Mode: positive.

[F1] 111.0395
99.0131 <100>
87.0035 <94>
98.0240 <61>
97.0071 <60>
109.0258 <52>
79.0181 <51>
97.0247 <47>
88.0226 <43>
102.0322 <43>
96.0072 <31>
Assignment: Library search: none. No confident formula. Elutes at 4.3 min.

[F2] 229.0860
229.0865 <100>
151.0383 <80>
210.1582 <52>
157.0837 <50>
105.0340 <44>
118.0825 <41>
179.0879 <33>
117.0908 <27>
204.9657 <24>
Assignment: Ion C14H13O3+, likely [M+H]+ of C14H12O3; structure open. Elutes at 4.8 min.

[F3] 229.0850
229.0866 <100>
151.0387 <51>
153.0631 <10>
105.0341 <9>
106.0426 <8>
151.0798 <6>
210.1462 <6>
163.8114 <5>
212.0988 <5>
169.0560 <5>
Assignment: Tentatively oxybenzone, COc1ccc(C(=O)c2ccccc2)c(O)c1 or a related isomer (C14H12O3, [M+H]+). Elutes at 5.1 min.
Possible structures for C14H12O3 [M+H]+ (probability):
oxybenzone, COc1ccc(C(=O)c2ccccc2)c(O)c1 (44%)
none of these (56%)
Assigned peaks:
105.0341 C7H5O+
151.0387 C8H7O3+
229.0866 C14H13O3+ (precursor)

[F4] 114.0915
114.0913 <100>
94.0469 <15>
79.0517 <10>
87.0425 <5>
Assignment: Tentative composition C6H12NO+. Elutes at 5.0 min.

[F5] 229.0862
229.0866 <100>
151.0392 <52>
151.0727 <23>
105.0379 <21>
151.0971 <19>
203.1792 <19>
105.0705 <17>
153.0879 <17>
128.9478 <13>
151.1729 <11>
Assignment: [M+H]+ of C14H12O3; best candidate, uncertain: oxybenzone, COc1ccc(C(=O)c2ccccc2)c(O)c1. Elutes at 5.0 min.

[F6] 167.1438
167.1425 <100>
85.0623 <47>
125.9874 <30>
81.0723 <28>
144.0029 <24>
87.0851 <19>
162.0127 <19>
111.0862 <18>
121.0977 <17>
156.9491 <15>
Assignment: Ion formula C11H19O+; adduct and structure open. A better scan would help confirm this. Some main peaks are unassigned, so the spectrum may be mixed. Elutes at 4.4 min.

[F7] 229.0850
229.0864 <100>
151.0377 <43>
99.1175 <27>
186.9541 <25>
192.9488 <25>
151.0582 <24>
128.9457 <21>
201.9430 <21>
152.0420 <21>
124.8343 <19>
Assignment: Tentative composition C14H13O3+. A better scan would help confirm this. Some main peaks are unassigned, so the spectrum may be mixed. Elutes at 4.7 min.

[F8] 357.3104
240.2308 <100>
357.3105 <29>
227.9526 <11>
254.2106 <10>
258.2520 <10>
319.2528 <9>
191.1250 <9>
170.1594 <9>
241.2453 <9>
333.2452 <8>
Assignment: Tentative composition C20H41N2O3+. A better scan would help confirm this. Elutes at 5.0 min.
Possible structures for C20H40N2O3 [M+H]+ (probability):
carboxymethyl-dimethyl-[3-(tridecanoylamino)propyl]azanium, CCCCCCCCCCCCC(=O)NCCC[N+](C)(C)CC(=O)[O-] (36%)
none of these (64%)
Assigned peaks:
240.2308 C15H30NO+
254.2106 C15H28NO2+
357.3105 C20H41N2O3+ (precursor)

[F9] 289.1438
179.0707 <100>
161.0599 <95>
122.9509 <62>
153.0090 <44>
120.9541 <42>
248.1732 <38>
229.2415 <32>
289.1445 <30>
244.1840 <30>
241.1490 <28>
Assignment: Tentative composition C17H21O4+. Some main peaks are unassigned, so the spectrum may be mixed. Elutes at 5.1 min.

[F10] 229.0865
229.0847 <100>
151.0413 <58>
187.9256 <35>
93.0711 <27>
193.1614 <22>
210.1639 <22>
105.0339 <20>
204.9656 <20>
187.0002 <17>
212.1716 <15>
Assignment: Ion C14H13O3+, likely [M+H]+ of C14H12O3; structure open. Some main peaks are unassigned, so the spectrum may be mixed. Elutes at 4.6 min.

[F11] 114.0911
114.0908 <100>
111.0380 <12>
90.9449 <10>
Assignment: Ion formula C6H12NO+; adduct and structure open. A better scan would help confirm this. Elutes at 4.4 min.

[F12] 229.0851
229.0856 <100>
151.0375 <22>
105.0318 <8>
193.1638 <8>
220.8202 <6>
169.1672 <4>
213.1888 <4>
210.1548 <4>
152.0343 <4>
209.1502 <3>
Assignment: Ion C14H13O3+, likely [M+H]+ of C14H12O3; structure open. Elutes at 5.1 min.

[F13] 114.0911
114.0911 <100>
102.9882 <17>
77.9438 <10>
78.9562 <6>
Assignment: Tentative composition C6H12NO+. Elutes at 4.5 min.

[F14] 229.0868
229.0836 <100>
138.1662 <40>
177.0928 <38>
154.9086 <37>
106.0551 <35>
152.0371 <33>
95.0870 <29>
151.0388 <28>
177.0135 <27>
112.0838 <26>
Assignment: Tentative composition C14H13O3+. A better scan would help confirm this. Some main peaks are unassigned, so the spectrum may be mixed. Elutes at 4.6 min.

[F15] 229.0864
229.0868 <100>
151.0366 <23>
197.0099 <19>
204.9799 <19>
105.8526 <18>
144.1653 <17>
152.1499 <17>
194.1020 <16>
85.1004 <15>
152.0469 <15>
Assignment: Tentative composition C14H13O3+. A better scan would help confirm this. Some main peaks are unassigned, so the spectrum may be mixed. Elutes at 4.6 min.

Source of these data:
Organism listed for the study: Homo sapiens
Mass spectrometer: maXis
This injection: method: UPLC-Q-TOF maXis positive mode; material: personal beauty product
Title: Personal Beauty products used during T0 and T7-T9
